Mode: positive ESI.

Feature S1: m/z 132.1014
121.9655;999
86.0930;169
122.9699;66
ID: Ion formula C6H14NO2+; adduct and structure open. A better scan would help confirm this. Some main peaks are unassigned, so the spectrum may be mixed. tR 9.9 min.

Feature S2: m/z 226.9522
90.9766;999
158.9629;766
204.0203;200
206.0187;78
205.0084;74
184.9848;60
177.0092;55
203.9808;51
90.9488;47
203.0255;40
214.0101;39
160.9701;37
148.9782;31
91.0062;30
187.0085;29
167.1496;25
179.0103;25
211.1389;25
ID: Likely salt cluster ion: C3HO4F3Na3+. (p = 0.97). tR 9.9 min.

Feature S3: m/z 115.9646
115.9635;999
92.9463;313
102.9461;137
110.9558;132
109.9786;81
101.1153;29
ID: Likely inorganic or metal-containing ion. A better scan would help confirm this. (p = 0.77). tR 10.0 min.

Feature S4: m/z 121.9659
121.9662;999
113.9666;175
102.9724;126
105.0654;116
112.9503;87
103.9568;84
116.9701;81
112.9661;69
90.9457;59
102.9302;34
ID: Likely inorganic or metal-containing ion. A better scan would help confirm this. (p = 0.74). tR 10.0 min.

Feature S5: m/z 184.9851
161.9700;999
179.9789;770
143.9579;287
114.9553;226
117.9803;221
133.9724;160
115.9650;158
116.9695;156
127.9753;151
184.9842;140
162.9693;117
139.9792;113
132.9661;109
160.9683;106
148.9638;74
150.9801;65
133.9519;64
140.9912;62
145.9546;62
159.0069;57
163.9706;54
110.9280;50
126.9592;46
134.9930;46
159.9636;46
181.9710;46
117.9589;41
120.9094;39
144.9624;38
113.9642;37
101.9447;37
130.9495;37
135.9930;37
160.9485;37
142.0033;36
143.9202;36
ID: Likely inorganic or metal-containing ion. (p = 0.80). tR 10.0 min.

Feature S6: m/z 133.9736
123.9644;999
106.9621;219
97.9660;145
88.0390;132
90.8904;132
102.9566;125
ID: Mass differences fit HCN to 106.9621. tR 10.0 min.

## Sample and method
Source: Staphylococcus epidermidis
Instrument: maXis
Sample metadata: extract: methanol; medium: Tryptic Soy Broth; material: bacterial culture supernatant extract; setting: healthy human skin isolate
Dataset: Staphylococcus healthy skin isolates
